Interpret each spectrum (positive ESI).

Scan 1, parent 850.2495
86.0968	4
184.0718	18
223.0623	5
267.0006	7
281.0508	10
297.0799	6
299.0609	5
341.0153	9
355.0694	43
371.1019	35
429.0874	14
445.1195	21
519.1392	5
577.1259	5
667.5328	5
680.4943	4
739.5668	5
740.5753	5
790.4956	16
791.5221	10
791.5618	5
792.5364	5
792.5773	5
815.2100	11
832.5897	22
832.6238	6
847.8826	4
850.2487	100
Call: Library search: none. No formula scored well. Precursor loses H2O + NH3 to 815.2100. Low-mass fragments fit 86.0968 C5H12N+. RT 6.2 min.

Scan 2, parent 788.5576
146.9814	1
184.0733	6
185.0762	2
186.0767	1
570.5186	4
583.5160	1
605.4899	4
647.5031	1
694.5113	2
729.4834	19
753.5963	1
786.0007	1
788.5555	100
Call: Likely the lipid PC O-36:5 (C44H80NO7P, [M+Na]+). RT 6.6 min.
Peak formulas, by exact mass: 146.9814 = C2H5NaO4P+; 570.5186 = C36H69NNaO2+; 729.4834 = C41H71NaO7P+ (loss of C3H9N); 788.5555 = C44H80NNaO7P+ precursor

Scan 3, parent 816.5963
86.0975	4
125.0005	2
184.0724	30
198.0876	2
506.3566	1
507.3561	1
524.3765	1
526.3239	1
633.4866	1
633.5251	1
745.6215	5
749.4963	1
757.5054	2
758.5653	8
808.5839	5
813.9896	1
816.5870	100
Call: C48H83NO7P+; most likely C48H82NO7P as [M+H]+. No structure assigned. RT 6.6 min.
Peak formulas, by exact mass: 125.0005 = C2H6O4P+; 184.0724 = C5H15NO4P+; 198.0876 = C6H17NO4P+; 816.5870 = C48H83NO7P+ precursor

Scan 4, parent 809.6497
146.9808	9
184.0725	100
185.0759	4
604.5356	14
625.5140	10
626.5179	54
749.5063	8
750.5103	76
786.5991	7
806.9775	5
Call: Best ion formula, uncertain: C47H90N2O6P+. A better scan would help confirm this. RT 7.0 min.

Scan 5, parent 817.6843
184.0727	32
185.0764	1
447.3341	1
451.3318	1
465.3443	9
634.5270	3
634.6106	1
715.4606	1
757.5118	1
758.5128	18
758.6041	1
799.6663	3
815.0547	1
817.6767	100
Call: Likely the lipid SM 41:1;O3 (C46H93N2O7P, [M+H]+). RT 7.4 min.
Peak formulas, by exact mass: 184.0727 = C5H15NO4P+; 465.3443 = C23H50N2O5P+; 758.6041 = C43H85NO7P+ (loss of C3H9N); 799.6663 = C46H92N2O6P+ (loss of H2O); 817.6767 = C46H94N2O7P+ precursor

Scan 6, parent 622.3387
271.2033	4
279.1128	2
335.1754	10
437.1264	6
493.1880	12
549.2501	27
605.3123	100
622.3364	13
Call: [M+NH4]+ of C33H50O6P2, probably Bis (2,4-di-tert-butylphenyl) pentaerythritol diphosphite, CC(C)(C)c1ccc(OP2OCC3(CO2)COP(Oc2ccc(C(C)(C)C)cc2C(C)(C)C)OC3)c(C(C)(C)C)c1. RT 7.3 min.
Candidates for C33H50O6P2 [M+NH4]+, with the chance of each: Bis (2,4-di-tert-butylphenyl) pentaerythritol diphosphite, CC(C)(C)c1ccc(OP2OCC3(CO2)COP(Oc2ccc(C(C)(C)C)cc2C(C)(C)C)OC3)c(C(C)(C)C)c1 0.71; something else 0.29
Peak formulas, by exact mass: 437.1264 = C21H27O6P2+ (loss of C12H27N); 493.1880 = C25H35O6P2+ (loss of C8H19N); 549.2501 = C29H43O6P2+ (loss of C4H11N); 605.3123 = C33H51O6P2+ (loss of NH3); 622.3364 = C33H54NO6P2+ precursor

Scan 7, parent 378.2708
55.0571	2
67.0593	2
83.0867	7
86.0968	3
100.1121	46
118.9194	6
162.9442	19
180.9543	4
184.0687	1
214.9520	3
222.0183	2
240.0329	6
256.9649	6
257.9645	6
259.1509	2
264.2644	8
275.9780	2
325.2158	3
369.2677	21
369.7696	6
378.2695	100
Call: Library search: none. No formula scored well. Low-mass fragments fit 100.1121 C6H14N+, 86.0968 C5H12N+. RT 6.3 min.

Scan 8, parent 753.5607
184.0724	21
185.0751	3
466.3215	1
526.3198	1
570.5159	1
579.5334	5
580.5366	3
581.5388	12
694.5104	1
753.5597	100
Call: Best ion formula, uncertain: C43H79NO7P+. RT 6.3 min.

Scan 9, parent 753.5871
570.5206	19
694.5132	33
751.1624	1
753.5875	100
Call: Likely the lipid SM 36:1;O2 (C41H83N2O6P, [M+Na]+). RT 6.6 min.
Peak formulas, by exact mass: 694.5132 = C38H74NNaO6P+ (loss of C3H9N); 753.5875 = C41H83N2NaO6P+ precursor

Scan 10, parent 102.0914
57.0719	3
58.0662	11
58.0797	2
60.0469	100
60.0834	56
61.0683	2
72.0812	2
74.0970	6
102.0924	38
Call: Best ion formula, uncertain: C5H12NO+. RT 6.3 min.

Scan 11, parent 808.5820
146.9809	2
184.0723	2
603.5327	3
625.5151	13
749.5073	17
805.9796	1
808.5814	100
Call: Best ion formula, uncertain: C44H84NNaO8P+. Likely class: Glycerophospholipids. RT 7.2 min.
Peak formulas, by exact mass: 146.9809 = C2H5NaO4P+; 749.5073 = C41H75NaO8P+ (loss of C3H9N); 808.5814 = C44H84NNaO8P+ precursor

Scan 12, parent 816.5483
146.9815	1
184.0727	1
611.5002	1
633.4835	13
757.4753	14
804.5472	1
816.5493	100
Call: C45H80NNaO8P+; most likely C45H80NO8P as [M+Na]+. No structure assigned. Likely class: Glycerophospholipids. RT 6.2 min.
Peak formulas, by exact mass: 146.9815 = C2H5NaO4P+; 757.4753 = C42H71NaO8P+ (loss of C3H9N); 816.5493 = C45H80NNaO8P+ precursor

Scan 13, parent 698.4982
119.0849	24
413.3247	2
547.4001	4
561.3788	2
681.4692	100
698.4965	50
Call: Best ion formula, uncertain: C42H68NO7+. RT 6.2 min.
Candidates for C42H64O7 [M+NH4]+, with the chance of each: CCCCCCCCCCCCCCCCCC(=O)OCC(O)C1OC(c2ccc(C)c(C)c2)OC2COC(c3ccc(C)c(C)c3)OC21 0.14; something else 0.86
Peak formulas, by exact mass: 119.0849 = C9H11+; 681.4692 = C42H65O7+ (loss of NH3); 698.4965 = C42H68NO7+ precursor

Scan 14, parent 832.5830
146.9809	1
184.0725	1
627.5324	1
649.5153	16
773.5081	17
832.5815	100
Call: C46H84NNaO8P+; most likely C46H84NO8P as [M+Na]+. No structure assigned. Likely class: Glycerophospholipids. RT 7.0 min.
Peak formulas, by exact mass: 146.9809 = C2H5NaO4P+; 773.5081 = C43H75NaO8P+ (loss of C3H9N); 832.5815 = C46H84NNaO8P+ precursor

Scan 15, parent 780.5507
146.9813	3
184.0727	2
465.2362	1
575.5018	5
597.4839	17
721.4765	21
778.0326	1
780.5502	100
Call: C42H80NNaO8P+; most likely C42H80NO8P as [M+Na]+. No structure assigned. Likely class: Glycerophospholipids. RT 6.4 min.
Peak formulas, by exact mass: 146.9813 = C2H5NaO4P+; 721.4765 = C39H71NaO8P+ (loss of C3H9N); 780.5502 = C42H80NNaO8P+ precursor

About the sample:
Source: Ovis aries
Sample: material: plasma; treatment: gestational BPA; dose: high
Study: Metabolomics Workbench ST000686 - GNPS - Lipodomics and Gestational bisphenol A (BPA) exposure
